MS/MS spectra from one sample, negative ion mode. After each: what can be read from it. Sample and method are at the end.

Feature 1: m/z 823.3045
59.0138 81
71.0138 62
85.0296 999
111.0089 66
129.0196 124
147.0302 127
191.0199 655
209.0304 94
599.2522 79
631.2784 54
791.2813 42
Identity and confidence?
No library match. Formula: undetermined. Small ions: 147.0302 C5H7O5-, 129.0196 C5H5O4-, 111.0089 C5H3O3-, 85.0296 C4H5O2-, 71.0138 C3H3O2-, 59.0138 C2H3O2-. Energy setting: 27.5.

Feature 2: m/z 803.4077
59.0139 157 C2H3O2-
71.0138 92 C3H3O2-
89.0246 82 C3H5O3-
101.0245 67 C4H5O3-
113.0246 44 C5H5O3-
183.1391 76 C11H19O2-
211.1342 999 C12H19O3-
397.1353 210 C15H25O12-
415.1458 48 C15H27O13-
609.2768 54 C27H45O15-
What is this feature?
Likely formula C39H64O17 ([M-H]-, ion C39H63O17-). (p = 0.87). Energy setting: 27.5.

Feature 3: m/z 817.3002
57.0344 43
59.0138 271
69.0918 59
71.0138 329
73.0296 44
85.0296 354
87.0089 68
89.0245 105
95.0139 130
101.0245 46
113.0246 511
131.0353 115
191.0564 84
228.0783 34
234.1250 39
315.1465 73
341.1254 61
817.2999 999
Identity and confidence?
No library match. Formula: undetermined. Small ions: 131.0353 C5H7O4-, 113.0246 C5H5O3-, 101.0245 C4H5O3-, 95.0139 C5H3O2-, 89.0245 C3H5O3-, 87.0089 C3H3O3-, 85.0296 C4H5O2-, 73.0296 C3H5O2-, 71.0138 C3H3O2-, 59.0138 C2H3O2-, 57.0344 C3H5O-. Commonly read as 113.0246 (hexuronic acid or hexose fragment), 89.0245 (lactate), though other structures fit. Energy setting: 27.5.

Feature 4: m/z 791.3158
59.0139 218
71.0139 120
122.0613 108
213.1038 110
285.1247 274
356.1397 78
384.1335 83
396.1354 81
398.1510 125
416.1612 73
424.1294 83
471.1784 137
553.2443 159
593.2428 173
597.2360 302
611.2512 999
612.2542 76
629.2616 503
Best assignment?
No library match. Formula: undetermined. Small ions: 122.0613 C7H8NO-, 71.0139 C3H3O2-, 59.0139 C2H3O2-. Energy setting: 27.5.

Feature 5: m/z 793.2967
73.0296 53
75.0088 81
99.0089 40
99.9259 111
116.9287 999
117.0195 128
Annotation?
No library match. Formula: undetermined. Small ions: 117.0195 C4H5O4-, 75.0088 C2H3O3-, 73.0296 C3H5O2-. Energy setting: 27.5.

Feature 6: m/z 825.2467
59.0138 85 C2H3O2-
69.0696 47
71.0138 50 C3H3O2-
113.0245 41 C5H5O3-
133.0297 404 C8H5O2-
135.0455 106 C8H7O2-
161.0246 999 C9H5O3-
179.0353 46 C9H7O4-
781.2568 370 C36H45O19- (CO2 lost)
782.2588 67
Which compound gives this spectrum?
Tentative composition C37H45O21-. (p = 0.81). Energy setting: 27.5.

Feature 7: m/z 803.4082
59.0139 346 C2H3O2-
71.0139 210 C3H3O2-
85.0296 62 C4H5O2-
89.0245 151 C3H5O3-
101.0245 121 C4H5O3-
113.0246 53 C5H5O3-
119.0351 61 C4H7O4-
183.1389 56 C11H19O2-
211.1342 791 C12H19O3-
325.2536 69 C23H33O-
343.2635 56
359.2584 62
369.2456 82
387.2550 104 C24H35O4-
397.1345 129 C15H25O12-
405.2658 252 C24H37O5-
415.1457 69 C15H27O13-
803.4077 999 C39H63O17- precursor
Annotation?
Likely formula C39H64O17 ([M-H]-, ion C39H63O17-). (p = 0.83). Energy setting: 27.5.

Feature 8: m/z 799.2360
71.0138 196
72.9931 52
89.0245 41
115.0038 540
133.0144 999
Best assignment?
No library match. Formula: undetermined. Small ions: 115.0038 C4H3O4-, 72.9931 C2HO3-, 71.0138 C3H3O2-. Energy setting: 27.5.

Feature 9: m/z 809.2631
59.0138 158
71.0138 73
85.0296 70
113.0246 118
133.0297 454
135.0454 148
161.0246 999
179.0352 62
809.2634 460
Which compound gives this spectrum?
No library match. Formula: undetermined. Small ions: 113.0246 C5H5O3-, 85.0296 C4H5O2-, 71.0138 C3H3O2-, 59.0138 C2H3O2-. Energy setting: 27.5.

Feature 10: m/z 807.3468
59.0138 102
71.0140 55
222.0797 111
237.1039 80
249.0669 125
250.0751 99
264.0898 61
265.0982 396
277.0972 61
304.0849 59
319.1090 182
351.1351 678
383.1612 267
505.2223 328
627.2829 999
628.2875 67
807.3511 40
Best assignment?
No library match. Formula: undetermined. Neutral losses: C6H12O6 to 627.2829. Small ions: 71.0140 C3H3O2-, 59.0138 C2H3O2-. Energy setting: 27.5.

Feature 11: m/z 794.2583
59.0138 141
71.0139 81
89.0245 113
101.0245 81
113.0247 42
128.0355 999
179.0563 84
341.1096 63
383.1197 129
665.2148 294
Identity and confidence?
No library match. Formula: undetermined. Neutral losses: C5H7NO3 to 665.2148. Small ions: 128.0355 C5H6NO3-, 101.0245 C4H5O3-, 89.0245 C3H5O3-, 71.0139 C3H3O2-, 59.0138 C2H3O2-. Energy setting: 27.5.

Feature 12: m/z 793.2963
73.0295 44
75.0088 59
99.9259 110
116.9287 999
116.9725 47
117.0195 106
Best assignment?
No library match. Formula: undetermined. Small ions: 117.0195 C4H5O4-, 75.0088 C2H3O3-. Energy setting: 27.5.

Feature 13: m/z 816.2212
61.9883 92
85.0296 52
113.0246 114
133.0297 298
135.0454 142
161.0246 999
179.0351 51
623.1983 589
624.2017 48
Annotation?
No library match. Formula: undetermined. Small ions: 113.0246 C5H5O3-, 85.0296 C4H5O2-. Energy setting: 27.5.

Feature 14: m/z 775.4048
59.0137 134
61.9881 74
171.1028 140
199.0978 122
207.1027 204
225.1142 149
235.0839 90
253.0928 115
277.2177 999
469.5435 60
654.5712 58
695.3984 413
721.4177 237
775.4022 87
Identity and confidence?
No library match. Formula: undetermined. Small ions: 171.1028 C9H15O3-, 59.0137 C2H3O2-. Energy setting: 27.5.

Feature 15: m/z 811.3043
59.0139 66 C2H3O2-
121.0296 98 C7H5O2-
149.0246 590 C8H5O3-
164.0481 490 C9H8O3-•
179.0713 51 C10H11O3-
190.0275 64
205.0505 113 C11H9O4-
223.0613 999 C11H11O5-
767.3131 59 C37H51O17- (CO2 lost)
Annotation?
Likely formula C38H52O19 ([M-H]-, ion C38H51O19-). (p = 0.78). Energy setting: 27.5.

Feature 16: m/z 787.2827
59.0138 999 C2H3O2-
71.0138 240 C3H3O2-
73.0295 693 C3H5O2-
83.0139 163 C4H3O2-
85.0296 71 C4H5O2-
89.0245 88 C3H5O3-
101.0245 511 C4H5O3-
113.0246 175 C5H5O3-
136.0168 110 C7H4O3-•
145.0297 90 C9H5O2-
151.0402 100 C8H7O3-
161.0457 167 C6H9O5-
162.0324 346 C9H6O3-•
166.0273 97
177.0558 236 C10H9O3-
181.0508 137 C9H9O4-
387.1454 92 C21H23O7-
547.1975 138 C31H31O9-
Best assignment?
Tentative composition C39H47O17-. (p = 0.77). Energy setting: 27.5.

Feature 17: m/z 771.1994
69.1000 46
107.0141 55
151.0038 235
163.0035 42
178.9984 129
227.0347 40 C13H7O4-
243.0302 122 C13H7O5-
255.0300 307
271.0249 623
272.0303 43
300.0277 999 C15H8O7-•
301.0354 699 C15H9O7-
771.1998 838 C33H39O21- precursor
Best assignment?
[M-H]- of C33H40O21; a weak lead is CC1OC(OCC2OC(Oc3c(-c4ccc(O)c(O)c4)oc4cc(O)cc(O)c4c3=O)C(O)C(O)C2OC2OC(CO)C(O)C(O)C2O)C(O)C(O)C1O or something close to it. Class: Flavonoids. (p = 0.53). Energy setting: 27.5.
Chance of each structure for C33H40O21 [M-H]-: quercetin-3-O-glc-1-3-rham-1-6-glucoside, CC1OC(OCC2OC(Oc3c(-c4ccc(O)c(O)c4)oc4cc(O)cc(O)c4c3=O)C(O)C(O)C2O)C(O)C(OC2OC(CO)C(O)C(O)C2O)C1O 0.19; Peruvianoside III, CC1OC(OCC2OC(Oc3c(-c4ccc(O)c(O)c4)oc4cc(O)cc(O)c4c3=O)C(OC3OC(CO)C(O)C(O)C3O)C(O)C2O)C(O)C(O)C1O 0.17; Quercetin 3-(2G-rhamnosylgentiobioside), CC1OC(OC2C(Oc3c(-c4ccc(O)c(O)c4)oc4cc(O)cc(O)c4c3=O)OC(COC3OC(CO)C(O)C(O)C3O)C(O)C2O)C(O)C(O)C1O 0.07; CC1OC(OCC2OC(Oc3c(-c4ccc(O)c(O)c4)oc4cc(O)cc(O)c4c3=O)C(O)C(O)C2OC2OC(CO)C(O)C(O)C2O)C(O)C(O)C1O 0.03; none of these 0.54

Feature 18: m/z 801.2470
57.0345 128 C3H5O-
59.0139 158 C2H3O2-
71.0138 89 C3H3O2-
83.0139 46 C4H3O2-
85.0296 999 C4H5O2-
101.0244 45 C4H5O3-
111.0090 82 C5H3O3-
129.0196 176 C5H5O4-
134.0375 124 C8H6O2-•
147.0303 51 C5H7O5-
173.0093 88 C6H5O6-
191.0199 93 C6H7O7-
193.0507 116 C10H9O4-
323.0769 45 C15H15O8-
367.0680 44 C16H15O10-
389.1823 157 C18H29O9-
519.2092 67 C23H35O13-
581.2097 76 C24H37O16-
Identity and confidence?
Tentative composition C35H45O21-. (p = 0.84). Energy setting: 27.5.

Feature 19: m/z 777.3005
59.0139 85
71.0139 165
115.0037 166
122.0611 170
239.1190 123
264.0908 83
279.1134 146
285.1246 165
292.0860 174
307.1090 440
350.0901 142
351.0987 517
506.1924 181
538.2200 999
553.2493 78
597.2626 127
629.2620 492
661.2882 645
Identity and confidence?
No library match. Formula: undetermined. Small ions: 122.0611 C7H8NO-, 115.0037 C4H3O4-, 71.0139 C3H3O2-, 59.0139 C2H3O2-. Energy setting: 27.5.

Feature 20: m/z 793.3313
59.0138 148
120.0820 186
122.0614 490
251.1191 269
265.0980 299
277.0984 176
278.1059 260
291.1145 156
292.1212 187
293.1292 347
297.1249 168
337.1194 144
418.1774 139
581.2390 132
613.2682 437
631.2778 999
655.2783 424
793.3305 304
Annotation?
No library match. Formula: undetermined. Neutral losses: C6H10O5 to 631.2778, C6H12O6 to 613.2682. Small ions: 122.0614 C7H8NO-, 120.0820 C8H10N-, 59.0138 C2H3O2-. Energy setting: 27.5.

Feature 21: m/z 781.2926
59.0139 56 C2H3O2-
117.0348 56 C8H5O-
134.0375 792 C8H6O2-•
149.0610 71 C9H9O2-
160.0167 69
175.0401 99 C10H7O3-
193.0507 999 C10H9O4-
737.3044 45 C36H49O16- (CO2 lost)
What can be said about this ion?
Tentative composition C37H49O18-. (p = 0.65). Energy setting: 27.5.

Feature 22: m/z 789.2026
59.0139 49 C2H3O2-
71.0140 54 C3H3O2-
85.0296 65 C4H5O2-
113.0247 121 C5H5O3-
133.0297 328 C8H5O2-
135.0455 293 C8H7O2-
161.0246 999 C9H5O3-
179.0351 195 C9H7O4-
623.1985 655
624.2003 59
753.2244 61 C34H41O19- (HCl lost)
What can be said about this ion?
Tentative composition C34H42ClO19-. (p = 0.51). Energy setting: 27.5.

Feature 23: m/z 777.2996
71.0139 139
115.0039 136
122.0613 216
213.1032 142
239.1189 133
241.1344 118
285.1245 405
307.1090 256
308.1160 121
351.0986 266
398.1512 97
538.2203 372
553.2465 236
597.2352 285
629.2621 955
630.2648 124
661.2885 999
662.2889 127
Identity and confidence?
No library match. Formula: undetermined. Neutral losses: C6H12O6 to 597.2352. Small ions: 122.0613 C7H8NO-, 115.0039 C4H3O4-, 71.0139 C3H3O2-. Energy setting: 27.5.

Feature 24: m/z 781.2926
59.0139 56 C2H3O2-
117.0348 56 C8H5O-
134.0375 792 C8H6O2-•
149.0610 71 C9H9O2-
160.0167 69
175.0401 99 C10H7O3-
193.0507 999 C10H9O4-
737.3044 45 C36H49O16- (CO2 lost)
What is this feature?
Tentative composition C37H49O18-. (p = 0.65). Energy setting: 27.5.

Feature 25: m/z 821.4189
59.0139 190 C2H3O2-
71.0139 130 C3H3O2-
89.0246 96 C3H5O3-
101.0244 89 C4H5O3-
113.0247 46 C5H5O3-
183.1391 70 C11H19O2-
211.1342 999 C12H19O3-
235.0817 43 C9H15O7-
397.1353 423 C15H25O12-
415.1461 176 C15H27O13-
609.2770 199 C27H45O15-
803.4087 62 C39H63O17- (H2O lost)
What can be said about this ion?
Likely formula C39H66O18 ([M-H]-, ion C39H65O18-). (p = 0.84). Energy setting: 27.5.

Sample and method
Source given for the study: Leonurus japonicus
MS platform: Q Exactive
Dataset: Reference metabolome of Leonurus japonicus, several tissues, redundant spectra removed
